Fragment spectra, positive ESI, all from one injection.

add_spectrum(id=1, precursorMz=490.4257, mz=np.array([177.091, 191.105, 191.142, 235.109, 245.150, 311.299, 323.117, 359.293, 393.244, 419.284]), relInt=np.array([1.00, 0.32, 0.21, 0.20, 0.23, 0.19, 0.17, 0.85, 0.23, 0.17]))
Fragments: 359.293 C24H39O2+, 177.091 C11H13O2+. Ion formula probably C31H56NO3+. Some main peaks are unassigned, so the spectrum may be mixed. RT 8.6 min.

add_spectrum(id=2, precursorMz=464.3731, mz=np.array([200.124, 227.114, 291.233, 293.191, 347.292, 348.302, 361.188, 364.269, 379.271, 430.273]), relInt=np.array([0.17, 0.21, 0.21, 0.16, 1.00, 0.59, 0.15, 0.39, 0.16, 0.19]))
Ion formula probably C28H50NO4+. RT 7.3 min.

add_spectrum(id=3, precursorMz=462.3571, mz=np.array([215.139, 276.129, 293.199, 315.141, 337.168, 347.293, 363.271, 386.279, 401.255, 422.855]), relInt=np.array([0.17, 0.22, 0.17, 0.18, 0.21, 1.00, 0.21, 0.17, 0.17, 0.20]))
Ion formula probably C28H48NO4+. Some main peaks are unassigned, so the spectrum may be mixed. RT 7.3 min.

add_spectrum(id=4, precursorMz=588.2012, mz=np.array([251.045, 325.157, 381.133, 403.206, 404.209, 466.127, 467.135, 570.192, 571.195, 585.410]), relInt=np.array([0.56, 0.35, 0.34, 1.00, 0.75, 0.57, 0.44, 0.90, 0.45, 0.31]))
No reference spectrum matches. Candidate ion formulas, none certain: C28H34N3O9S+ (76% of fragment height). Mass differences fit H2O to 570.192. RT 8.7 min.

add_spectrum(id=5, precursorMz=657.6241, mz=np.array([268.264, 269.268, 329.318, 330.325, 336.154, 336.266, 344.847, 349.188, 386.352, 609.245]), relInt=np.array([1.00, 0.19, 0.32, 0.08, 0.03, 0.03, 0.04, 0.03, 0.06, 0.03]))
Ion formula probably C38H81N4O4+. RT 6.0 min.
Candidates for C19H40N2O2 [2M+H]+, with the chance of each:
  0.30 N,N-dimethyl-3-(tetradecanoylamino)propan-1-amine oxide, CCCCCCCCCCCCCC(=O)NCCC[N+](C)(C)[O-]
  0.70 something else

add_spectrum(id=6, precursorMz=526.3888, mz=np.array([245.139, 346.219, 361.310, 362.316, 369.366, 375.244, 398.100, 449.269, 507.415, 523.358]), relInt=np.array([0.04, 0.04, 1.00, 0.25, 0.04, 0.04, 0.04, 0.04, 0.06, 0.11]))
Ion formula probably C33H52NO4+. RT 8.3 min.

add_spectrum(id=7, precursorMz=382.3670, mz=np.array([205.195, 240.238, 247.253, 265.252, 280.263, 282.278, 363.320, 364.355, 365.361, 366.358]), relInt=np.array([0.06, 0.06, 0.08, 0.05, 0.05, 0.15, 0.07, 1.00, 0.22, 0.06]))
Assigned ions: 282.278 C18H36NO+, 280.263 C18H34NO+, 265.252 C18H33O+, 205.195 C15H25+. Ion C24H48NO2+, likely [M+H]+ of C24H47NO2; structure open. RT 7.9 min.

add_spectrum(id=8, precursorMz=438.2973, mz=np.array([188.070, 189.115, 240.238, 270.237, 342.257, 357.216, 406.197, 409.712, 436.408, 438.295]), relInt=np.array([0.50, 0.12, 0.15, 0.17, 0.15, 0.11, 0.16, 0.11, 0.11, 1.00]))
Composition C26H41NNaO3+; not identified further. Another ion of the same compound would help confirm this. RT 8.4 min.

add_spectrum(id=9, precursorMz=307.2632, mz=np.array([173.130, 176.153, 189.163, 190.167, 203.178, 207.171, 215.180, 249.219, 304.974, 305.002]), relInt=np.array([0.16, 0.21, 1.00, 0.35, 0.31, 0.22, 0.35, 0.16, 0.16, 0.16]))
Composition C20H35O2+; not identified further. Some main peaks are unassigned, so the spectrum may be mixed. RT 6.9 min.

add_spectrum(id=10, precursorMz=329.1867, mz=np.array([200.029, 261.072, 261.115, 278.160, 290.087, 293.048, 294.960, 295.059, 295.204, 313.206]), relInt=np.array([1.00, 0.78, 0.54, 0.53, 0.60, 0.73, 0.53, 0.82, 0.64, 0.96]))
Ion formula probably C19H25N2O3+. This scan alone may not settle the call. Some main peaks are unassigned, so the spectrum may be mixed. RT 3.4 min.

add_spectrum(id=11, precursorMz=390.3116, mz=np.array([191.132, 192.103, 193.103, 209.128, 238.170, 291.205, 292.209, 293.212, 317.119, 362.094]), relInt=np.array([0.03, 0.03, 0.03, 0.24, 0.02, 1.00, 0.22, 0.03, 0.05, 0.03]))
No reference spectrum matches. Candidate ion formulas, none certain: C23H40N3O2+ (40% of fragment height). RT 5.6 min.

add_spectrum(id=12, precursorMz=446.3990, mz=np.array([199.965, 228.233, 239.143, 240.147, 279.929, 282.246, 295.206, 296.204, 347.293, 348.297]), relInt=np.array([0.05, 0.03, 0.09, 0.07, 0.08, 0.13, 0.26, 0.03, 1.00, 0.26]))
Ion formula probably C29H52NO2+. Class: Steroids and steroid derivatives. RT 8.5 min.

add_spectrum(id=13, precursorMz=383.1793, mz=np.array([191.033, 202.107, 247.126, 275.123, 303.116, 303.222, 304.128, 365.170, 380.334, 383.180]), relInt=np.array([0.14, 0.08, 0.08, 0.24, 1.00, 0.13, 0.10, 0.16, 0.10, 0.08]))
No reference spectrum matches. Formula: undetermined. Mass differences fit H2O to 365.170, SO3 to 303.222. RT 7.1 min.

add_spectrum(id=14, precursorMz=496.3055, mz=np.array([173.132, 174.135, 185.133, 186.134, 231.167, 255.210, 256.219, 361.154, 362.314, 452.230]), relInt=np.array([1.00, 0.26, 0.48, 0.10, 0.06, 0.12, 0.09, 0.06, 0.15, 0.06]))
Ion formula probably C30H42NO5+. RT 8.1 min.

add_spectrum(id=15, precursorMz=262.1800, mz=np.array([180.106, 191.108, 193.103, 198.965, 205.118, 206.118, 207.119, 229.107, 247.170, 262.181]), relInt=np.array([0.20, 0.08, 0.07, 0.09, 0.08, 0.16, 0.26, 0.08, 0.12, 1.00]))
Ion formula probably C16H24NO2+. This scan alone may not settle the call. RT 6.7 min.

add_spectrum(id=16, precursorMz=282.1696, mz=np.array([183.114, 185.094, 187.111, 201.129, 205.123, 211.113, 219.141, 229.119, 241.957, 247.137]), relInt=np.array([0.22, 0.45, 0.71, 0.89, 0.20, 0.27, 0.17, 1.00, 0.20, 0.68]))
Composition C15H24NO4+; not identified further. This scan alone may not settle the call. Some main peaks are unassigned, so the spectrum may be mixed. RT 4.0 min.

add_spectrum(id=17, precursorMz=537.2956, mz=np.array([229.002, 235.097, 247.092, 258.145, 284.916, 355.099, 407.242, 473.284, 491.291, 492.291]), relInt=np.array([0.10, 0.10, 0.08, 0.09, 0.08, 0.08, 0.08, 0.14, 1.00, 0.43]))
Ion formula probably C31H41N2O6+. RT 3.3 min.

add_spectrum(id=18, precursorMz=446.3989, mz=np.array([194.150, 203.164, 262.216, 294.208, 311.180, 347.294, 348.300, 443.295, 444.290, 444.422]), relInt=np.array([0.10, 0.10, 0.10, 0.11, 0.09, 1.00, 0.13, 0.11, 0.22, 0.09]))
Ion formula probably C29H52NO2+. RT 8.0 min.

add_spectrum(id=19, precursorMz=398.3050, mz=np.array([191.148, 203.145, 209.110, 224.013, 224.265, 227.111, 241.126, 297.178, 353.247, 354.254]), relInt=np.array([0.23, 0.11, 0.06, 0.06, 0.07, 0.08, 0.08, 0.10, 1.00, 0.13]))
Ion formula probably C26H40NO2+. This scan alone may not settle the call. RT 5.8 min.

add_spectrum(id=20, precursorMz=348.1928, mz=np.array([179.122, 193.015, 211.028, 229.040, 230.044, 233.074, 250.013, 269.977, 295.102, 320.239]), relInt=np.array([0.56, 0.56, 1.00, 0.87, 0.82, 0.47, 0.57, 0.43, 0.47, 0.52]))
Composition C21H27NNaO2+; not identified further. Another ion of the same compound would help confirm this. Some main peaks are unassigned, so the spectrum may be mixed. RT 3.9 min.

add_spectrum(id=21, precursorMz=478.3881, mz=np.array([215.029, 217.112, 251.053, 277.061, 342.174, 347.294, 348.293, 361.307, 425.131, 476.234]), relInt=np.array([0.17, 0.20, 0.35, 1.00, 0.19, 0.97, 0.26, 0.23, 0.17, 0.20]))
Ion formula probably C29H52NO4+. Some main peaks are unassigned, so the spectrum may be mixed. RT 7.5 min.

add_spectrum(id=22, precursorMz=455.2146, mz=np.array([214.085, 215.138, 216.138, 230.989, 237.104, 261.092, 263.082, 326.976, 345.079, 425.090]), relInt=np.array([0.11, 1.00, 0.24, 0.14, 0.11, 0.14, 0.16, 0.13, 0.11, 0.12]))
Ion C20H31N4O8+, likely [M+H]+ of C20H30N4O8; structure open. This scan alone may not settle the call. RT 2.3 min.
Candidates, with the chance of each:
  0.16 CC(C)C(NC(=O)C1CCCN1C(=O)C(CCC(=O)O)NC(=O)C1CCC(=O)N1)C(=O)O as [M+H]+ (in silico)
  0.03 CC(C)C(NC(=O)C1CCCN1C(=O)C(CCC(=O)O)NC(=O)C(N)CCC(=O)O)C(=O)O as [M+H-H2O]+ (in silico)
  0.81 something else

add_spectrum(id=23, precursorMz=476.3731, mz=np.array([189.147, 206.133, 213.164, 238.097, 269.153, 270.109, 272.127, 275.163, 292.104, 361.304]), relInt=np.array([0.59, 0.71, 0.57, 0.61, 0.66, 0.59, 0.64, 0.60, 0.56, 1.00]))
Ion formula probably C29H50NO4+. Some main peaks are unassigned, so the spectrum may be mixed. RT 7.6 min.

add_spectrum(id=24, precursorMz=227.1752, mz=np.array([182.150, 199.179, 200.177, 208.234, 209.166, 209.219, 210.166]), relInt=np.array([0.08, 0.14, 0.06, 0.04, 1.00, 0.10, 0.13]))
Ion formula probably C12H23N2O2+. RT 1.4 min.

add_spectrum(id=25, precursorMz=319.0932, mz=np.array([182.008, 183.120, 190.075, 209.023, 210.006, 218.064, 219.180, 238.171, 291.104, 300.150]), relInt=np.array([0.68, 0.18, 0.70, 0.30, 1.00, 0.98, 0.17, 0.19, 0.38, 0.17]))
Ion formula probably C18H16NaO4+. Another ion of the same compound would help confirm this. Some main peaks are unassigned, so the spectrum may be mixed. RT 5.5 min.

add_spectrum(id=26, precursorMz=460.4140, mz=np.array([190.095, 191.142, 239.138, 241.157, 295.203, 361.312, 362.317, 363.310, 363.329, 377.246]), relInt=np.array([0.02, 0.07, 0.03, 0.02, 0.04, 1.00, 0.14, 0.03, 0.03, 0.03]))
Ion formula probably C30H54NO2+. RT 8.4 min.

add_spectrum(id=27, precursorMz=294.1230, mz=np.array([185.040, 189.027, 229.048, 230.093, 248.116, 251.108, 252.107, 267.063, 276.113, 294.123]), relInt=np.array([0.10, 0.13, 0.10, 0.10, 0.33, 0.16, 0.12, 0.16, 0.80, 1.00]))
Ion formula probably C17H16N3O2+. RT 5.2 min.

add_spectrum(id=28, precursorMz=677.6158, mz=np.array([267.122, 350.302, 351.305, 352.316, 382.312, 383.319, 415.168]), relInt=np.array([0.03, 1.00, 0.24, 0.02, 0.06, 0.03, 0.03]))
Ion formula probably C40H82N2NaO4+. RT 8.2 min.

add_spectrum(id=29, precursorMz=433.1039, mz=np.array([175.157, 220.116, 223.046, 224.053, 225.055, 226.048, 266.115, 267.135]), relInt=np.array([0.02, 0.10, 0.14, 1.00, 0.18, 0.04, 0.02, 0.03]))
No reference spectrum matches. Candidate ion formulas, none certain: C18H22N2NaO7S+ (86% of fragment height). RT 6.6 min.

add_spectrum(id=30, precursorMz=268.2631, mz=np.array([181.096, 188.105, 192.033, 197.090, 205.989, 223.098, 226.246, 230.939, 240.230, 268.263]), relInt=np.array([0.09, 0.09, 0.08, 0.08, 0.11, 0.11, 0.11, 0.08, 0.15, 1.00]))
Ion formula probably C17H34NO+. May be an in-source fragment. RT 6.0 min.

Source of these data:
Organism: Trachymyrmex septentrionalis fungus garden
Mass spectrometer: maXis
Study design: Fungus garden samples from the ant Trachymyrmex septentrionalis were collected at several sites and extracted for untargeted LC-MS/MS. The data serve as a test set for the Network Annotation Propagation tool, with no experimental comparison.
Run details: material: fungus garden; extract: dichloromethane/methanol; method: C18 reversed phase, ESI, maXis Q-TOF
Data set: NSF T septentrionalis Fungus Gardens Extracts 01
